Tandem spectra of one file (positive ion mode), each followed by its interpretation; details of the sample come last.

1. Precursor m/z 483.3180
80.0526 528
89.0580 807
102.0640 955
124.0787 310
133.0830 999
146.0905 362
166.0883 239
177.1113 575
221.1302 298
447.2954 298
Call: Tentative composition C29H43N2O4+. This scan alone may not settle the call. Much of the strong signal is not assigned to this ion. RT = 4.3 min

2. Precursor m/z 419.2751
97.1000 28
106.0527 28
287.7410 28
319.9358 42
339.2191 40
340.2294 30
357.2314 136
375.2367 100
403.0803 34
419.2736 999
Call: Low-mass fragments fit 97.1000 C7H13+. RT = 6.3 min

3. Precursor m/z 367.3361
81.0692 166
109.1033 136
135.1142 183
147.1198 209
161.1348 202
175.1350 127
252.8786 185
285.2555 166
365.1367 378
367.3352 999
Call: Tentative composition C27H43+. Much of the strong signal is not assigned to this ion. RT = 8.9 min

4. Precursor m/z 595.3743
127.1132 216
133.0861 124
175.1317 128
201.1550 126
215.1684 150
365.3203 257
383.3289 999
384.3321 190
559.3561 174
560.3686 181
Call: Neutral losses: 2 H2O to 559.3561. RT = 4.8 min

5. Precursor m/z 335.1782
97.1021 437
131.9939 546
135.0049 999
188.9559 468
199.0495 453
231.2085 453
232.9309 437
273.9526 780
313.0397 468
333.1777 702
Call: Low-mass fragments fit 97.1021 C7H13+. RT = 4.8 min

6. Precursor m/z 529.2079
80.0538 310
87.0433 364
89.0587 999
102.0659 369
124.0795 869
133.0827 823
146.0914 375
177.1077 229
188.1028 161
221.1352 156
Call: Low-mass fragments fit 146.0914 C5H12N3O2+, 89.0587 C4H9O2+, 87.0433 C4H7O2+. RT = 4.4 min

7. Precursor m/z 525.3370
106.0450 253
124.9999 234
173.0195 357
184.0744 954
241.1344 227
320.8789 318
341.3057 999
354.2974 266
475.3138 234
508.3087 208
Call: Neutral losses: NH3 to 508.3087. RT = 6.7 min

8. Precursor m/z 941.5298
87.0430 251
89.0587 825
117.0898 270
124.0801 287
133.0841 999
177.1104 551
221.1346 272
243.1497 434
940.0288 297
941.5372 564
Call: Low-mass fragments fit 89.0587 C4H9O2+, 87.0430 C4H7O2+. RT = 4.3 min

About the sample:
Organism: Homo sapiens
MS platform: impact
Time: day 2
Clinical group: healthy
Material: feces
Method: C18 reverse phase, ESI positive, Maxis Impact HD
Extract: ethanol-water (9:1)
Project: Malawi Legume Study
Keywords: Stool, metabolomics
MassIVE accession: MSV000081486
